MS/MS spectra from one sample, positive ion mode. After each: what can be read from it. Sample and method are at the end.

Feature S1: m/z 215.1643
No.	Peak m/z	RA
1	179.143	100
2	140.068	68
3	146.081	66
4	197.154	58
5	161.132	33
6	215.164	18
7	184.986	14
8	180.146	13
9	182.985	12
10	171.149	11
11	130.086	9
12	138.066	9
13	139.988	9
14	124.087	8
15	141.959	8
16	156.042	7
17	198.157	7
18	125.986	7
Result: Ion formula probably C12H23O3+. Confidence 0.76.
Peak formulas, by exact mass: m/z 161.132 C12H17+ | m/z 179.143 C12H19O+ | m/z 197.154 C12H21O2+ | m/z 215.164 C12H23O3+ precursor
Chance of each structure for C12H22O3 [M+H]+: 7-hexyl-6-hydroxyoxepan-2-one, CCCCCCC1OC(=O)CCCC1O (0.10) | Putaminoxin E, CCCC1CCCC(O)CCCC(=O)O1 (0.03) | not listed (0.87)

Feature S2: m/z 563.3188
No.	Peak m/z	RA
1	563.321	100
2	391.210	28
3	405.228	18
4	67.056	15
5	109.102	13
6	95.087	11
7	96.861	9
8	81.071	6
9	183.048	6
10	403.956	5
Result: Low-mass fragments fit 109.102 C8H13+, 95.087 C7H11+. No confident formula. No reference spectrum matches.

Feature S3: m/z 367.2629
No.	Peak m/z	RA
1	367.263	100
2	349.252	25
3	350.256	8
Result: Composition C25H35O2+; not identified further. This scan alone may not settle the call.

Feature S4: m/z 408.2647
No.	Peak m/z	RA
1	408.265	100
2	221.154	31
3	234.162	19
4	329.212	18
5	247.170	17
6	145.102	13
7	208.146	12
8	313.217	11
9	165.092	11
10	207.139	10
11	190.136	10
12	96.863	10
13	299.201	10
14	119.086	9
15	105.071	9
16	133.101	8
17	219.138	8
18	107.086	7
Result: Tentative formulas, best first: C25H34N3O2+ (score 0.74, explains 95%). Top candidate: [M+H]+ of C25H33N3O2. If C25H34N3O2+: peaks explained: 313.217 C21H29O2+, 299.201 C20H27O2+, 247.170 C16H23O2+, 221.154 C14H21O2+, 207.139 C13H19O2+, 165.092 C10H13O2+, 145.102 C11H13+, 133.101 C10H13+, 119.086 C9H11+, 107.086 C8H11+, 105.071 C8H9+. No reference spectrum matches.

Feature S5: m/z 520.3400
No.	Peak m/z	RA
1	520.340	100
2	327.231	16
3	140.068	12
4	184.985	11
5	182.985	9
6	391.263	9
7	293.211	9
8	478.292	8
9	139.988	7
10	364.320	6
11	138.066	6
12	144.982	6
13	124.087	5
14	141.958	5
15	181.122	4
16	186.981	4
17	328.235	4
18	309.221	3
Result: Low-mass fragments fit 138.066 C6H8N3O+, 124.087 C6H10N3+. No confident formula. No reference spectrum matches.

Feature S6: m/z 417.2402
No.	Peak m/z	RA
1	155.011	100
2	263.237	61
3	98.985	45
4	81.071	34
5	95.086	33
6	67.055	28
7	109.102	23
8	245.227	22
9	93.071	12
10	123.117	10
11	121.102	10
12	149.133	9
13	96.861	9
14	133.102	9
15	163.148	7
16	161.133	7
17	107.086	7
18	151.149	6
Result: Ion formula probably C26H34NaO3+. Another ion of the same compound would help confirm this. Confidence 0.87.
Peak formulas, by exact mass: m/z 67.055 C5H7+ | m/z 81.071 C6H9+ | m/z 93.071 C7H9+ | m/z 95.086 C7H11+ | m/z 107.086 C8H11+ | m/z 109.102 C8H13+ | m/z 121.102 C9H13+ | m/z 123.117 C9H15+ | m/z 133.102 C10H13+ | m/z 149.133 C11H17+ | m/z 151.149 C11H19+ | m/z 161.133 C12H17+ | m/z 163.148 C12H19+ | m/z 245.227 C18H29+ | m/z 263.237 C18H31O+

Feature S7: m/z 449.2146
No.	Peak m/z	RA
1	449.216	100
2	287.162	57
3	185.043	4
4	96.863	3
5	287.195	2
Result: Ion formula probably C22H34NaO8+. Confidence 0.75.
Peak formulas, by exact mass: m/z 185.043 C6H10NaO5+ | m/z 287.162 C16H24NaO3+ | m/z 449.216 C22H34NaO8+ precursor

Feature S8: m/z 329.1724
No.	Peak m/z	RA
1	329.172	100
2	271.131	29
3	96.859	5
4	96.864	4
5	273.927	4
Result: Ion formula probably C18H26NaO4+. Confidence 0.85.
Peak formulas, by exact mass: m/z 271.131 C15H20NaO3+ | m/z 329.172 C18H26NaO4+ precursor

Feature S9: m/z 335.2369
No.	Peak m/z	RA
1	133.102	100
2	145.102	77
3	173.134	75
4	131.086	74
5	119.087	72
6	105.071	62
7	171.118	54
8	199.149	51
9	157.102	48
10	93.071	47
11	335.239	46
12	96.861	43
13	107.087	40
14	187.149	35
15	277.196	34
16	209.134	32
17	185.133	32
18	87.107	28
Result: Ion formula probably C24H31O+. Confidence 0.59.
Peak formulas, by exact mass: m/z 93.071 C7H9+ | m/z 105.071 C8H9+ | m/z 107.087 C8H11+ | m/z 119.087 C9H11+ | m/z 131.086 C10H11+ | m/z 133.102 C10H13+ | m/z 145.102 C11H13+ | m/z 157.102 C12H13+ | m/z 171.118 C13H15+ | m/z 173.134 C13H17+ | m/z 185.133 C14H17+ | m/z 187.149 C14H19+ | m/z 199.149 C15H19+ | m/z 209.134 C16H17+ | m/z 277.196 C21H25+ | m/z 335.239 C24H31O+ precursor

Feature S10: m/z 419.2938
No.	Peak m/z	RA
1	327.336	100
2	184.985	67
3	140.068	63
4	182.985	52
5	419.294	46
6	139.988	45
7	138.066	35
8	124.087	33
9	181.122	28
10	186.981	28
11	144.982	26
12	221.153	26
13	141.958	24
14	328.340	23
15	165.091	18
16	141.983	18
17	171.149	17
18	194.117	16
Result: Low-mass fragments fit 138.066 C6H8N3O+, 124.087 C6H10N3+. No confident formula. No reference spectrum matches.

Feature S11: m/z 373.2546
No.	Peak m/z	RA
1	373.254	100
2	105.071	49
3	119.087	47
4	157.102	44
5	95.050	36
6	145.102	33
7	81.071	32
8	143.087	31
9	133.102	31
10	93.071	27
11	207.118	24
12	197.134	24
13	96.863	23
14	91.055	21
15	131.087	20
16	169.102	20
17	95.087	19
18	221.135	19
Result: Low-mass fragments fit 169.102 C13H13+, 157.102 C12H13+, 145.102 C11H13+, 143.087 C11H11+, 133.102 C10H13+, 131.087 C10H11+, 119.087 C9H11+, 105.071 C8H9+, 95.050 C6H7O+, 93.071 C7H9+, 91.055 C7H7+. Commonly read as 91.055 (benzyl or tropylium), though other structures fit. Tentative formulas, best first: C27H33O+ (score 0.36, explains 86%). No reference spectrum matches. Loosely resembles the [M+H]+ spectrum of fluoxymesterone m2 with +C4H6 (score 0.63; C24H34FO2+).

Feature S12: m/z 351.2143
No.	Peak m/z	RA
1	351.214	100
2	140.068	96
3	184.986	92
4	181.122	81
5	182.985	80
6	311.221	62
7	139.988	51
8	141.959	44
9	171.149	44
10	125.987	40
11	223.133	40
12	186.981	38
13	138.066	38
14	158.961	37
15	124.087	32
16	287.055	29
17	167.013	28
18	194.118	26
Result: Low-mass fragments fit 138.066 C6H8N3O+, 124.087 C6H10N3+. No confident formula. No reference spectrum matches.

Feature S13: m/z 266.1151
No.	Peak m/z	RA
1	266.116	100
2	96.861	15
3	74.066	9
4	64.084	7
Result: Composition C15H17NNaO2+; not identified further. Another ion of the same compound would help confirm this.

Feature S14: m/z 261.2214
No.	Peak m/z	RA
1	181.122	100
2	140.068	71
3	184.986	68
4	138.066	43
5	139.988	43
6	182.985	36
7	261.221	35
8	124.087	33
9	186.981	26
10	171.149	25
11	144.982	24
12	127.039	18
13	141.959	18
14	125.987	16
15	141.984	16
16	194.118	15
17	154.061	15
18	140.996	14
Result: Composition C18H29O+; not identified further. This scan alone may not settle the call. Some main peaks are unassigned, so the spectrum may be mixed.

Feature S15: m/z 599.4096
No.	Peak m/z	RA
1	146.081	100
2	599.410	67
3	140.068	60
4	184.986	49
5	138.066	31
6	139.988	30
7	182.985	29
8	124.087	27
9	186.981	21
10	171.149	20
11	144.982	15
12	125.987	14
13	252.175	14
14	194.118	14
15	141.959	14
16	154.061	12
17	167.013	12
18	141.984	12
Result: Low-mass fragments fit 154.061 C6H8N3O2+, 146.081 C6H12NO3+, 138.066 C6H8N3O+, 124.087 C6H10N3+. No confident formula. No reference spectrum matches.

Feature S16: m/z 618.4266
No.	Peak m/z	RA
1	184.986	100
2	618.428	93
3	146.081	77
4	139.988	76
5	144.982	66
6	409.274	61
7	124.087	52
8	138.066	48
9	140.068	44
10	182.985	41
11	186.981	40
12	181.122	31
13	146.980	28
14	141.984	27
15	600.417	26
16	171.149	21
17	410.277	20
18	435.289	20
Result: Mass differences fit H2O to 600.417. Low-mass fragments fit 146.081 C6H12NO3+, 138.066 C6H8N3O+, 124.087 C6H10N3+. No confident formula. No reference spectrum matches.

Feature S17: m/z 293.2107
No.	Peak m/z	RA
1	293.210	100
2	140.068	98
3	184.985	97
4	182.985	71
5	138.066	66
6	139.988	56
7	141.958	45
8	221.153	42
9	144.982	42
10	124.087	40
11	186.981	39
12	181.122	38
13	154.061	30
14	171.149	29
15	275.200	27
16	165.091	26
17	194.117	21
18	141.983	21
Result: Mass differences fit H2O to 275.200. No confident formula. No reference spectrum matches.

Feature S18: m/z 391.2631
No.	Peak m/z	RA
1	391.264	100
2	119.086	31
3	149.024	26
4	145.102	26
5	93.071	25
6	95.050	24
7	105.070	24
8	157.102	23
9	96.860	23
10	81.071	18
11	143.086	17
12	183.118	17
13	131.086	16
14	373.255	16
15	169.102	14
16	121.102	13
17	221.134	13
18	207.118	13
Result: Mass differences fit H2O to 373.255. Low-mass fragments fit 169.102 C13H13+, 157.102 C12H13+, 145.102 C11H13+, 143.086 C11H11+, 131.086 C10H11+, 121.102 C9H13+, 119.086 C9H11+, 105.070 C8H9+, 95.050 C6H7O+, 93.071 C7H9+, 81.071 C6H9+. Tentative formulas, best first: C19H39N2O4S+ (score 0.30, explains 94%). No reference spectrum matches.

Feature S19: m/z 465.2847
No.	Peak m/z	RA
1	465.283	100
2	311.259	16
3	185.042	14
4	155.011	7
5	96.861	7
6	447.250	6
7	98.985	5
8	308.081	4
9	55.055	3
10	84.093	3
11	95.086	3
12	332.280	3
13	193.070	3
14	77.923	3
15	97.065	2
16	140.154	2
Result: Low-mass fragments fit 97.065 C6H9O+, 95.086 C7H11+, 55.055 C4H7+. No confident formula. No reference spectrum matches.

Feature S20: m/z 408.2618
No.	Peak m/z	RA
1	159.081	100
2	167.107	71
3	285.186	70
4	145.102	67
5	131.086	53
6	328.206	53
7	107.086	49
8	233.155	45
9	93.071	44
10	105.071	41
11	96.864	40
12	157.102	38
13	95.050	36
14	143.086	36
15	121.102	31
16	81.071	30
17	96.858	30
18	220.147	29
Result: Ion formula probably C27H35O3+. What was isolated is the M+1 isotope of that ion. Confidence 0.77.

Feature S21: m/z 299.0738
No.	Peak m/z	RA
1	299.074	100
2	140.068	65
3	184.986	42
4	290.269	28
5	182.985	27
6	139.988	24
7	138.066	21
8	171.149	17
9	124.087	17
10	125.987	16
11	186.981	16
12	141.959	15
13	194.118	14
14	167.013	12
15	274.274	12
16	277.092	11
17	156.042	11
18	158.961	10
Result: Low-mass fragments fit 138.066 C6H8N3O+, 124.087 C6H10N3+. No confident formula. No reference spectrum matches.

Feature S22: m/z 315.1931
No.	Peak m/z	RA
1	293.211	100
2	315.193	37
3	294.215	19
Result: Composition C18H28NaO3+; not identified further. Another ion of the same compound would help confirm this. Some main peaks are unassigned, so the spectrum may be mixed.

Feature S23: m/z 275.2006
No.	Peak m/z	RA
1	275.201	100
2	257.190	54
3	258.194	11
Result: Composition C18H27O2+; not identified further. This scan alone may not settle the call. Confidence 0.98.
Peak formulas, by exact mass: m/z 257.190 C18H25O+ | m/z 275.201 C18H27O2+ precursor

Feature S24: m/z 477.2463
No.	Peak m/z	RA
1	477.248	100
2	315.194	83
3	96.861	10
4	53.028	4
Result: Mass differences fit C6H10O5 to 315.194. Tentative formulas, best first: C24H38NaO8+ (score 0.19, explains 49%). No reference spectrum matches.

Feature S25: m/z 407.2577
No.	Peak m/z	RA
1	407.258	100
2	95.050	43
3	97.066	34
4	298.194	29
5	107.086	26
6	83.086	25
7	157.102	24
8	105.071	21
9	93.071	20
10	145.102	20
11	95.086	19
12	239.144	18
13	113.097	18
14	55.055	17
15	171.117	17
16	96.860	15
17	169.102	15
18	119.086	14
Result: Ion formula probably C27H35O3+. Confidence 0.81.
Peak formulas, by exact mass: m/z 55.055 C4H7+ | m/z 83.086 C6H11+ | m/z 93.071 C7H9+ | m/z 95.050 C6H7O+ | m/z 95.086 C7H11+ | m/z 97.066 C6H9O+ | m/z 105.071 C8H9+ | m/z 107.086 C8H11+ | m/z 113.097 C7H13O+ | m/z 119.086 C9H11+ | m/z 145.102 C11H13+ | m/z 157.102 C12H13+ | m/z 169.102 C13H13+ | m/z 171.117 C13H15+ | m/z 239.144 C17H19O+ | m/z 298.194 C20H26O2+• | m/z 407.258 C27H35O3+ precursor
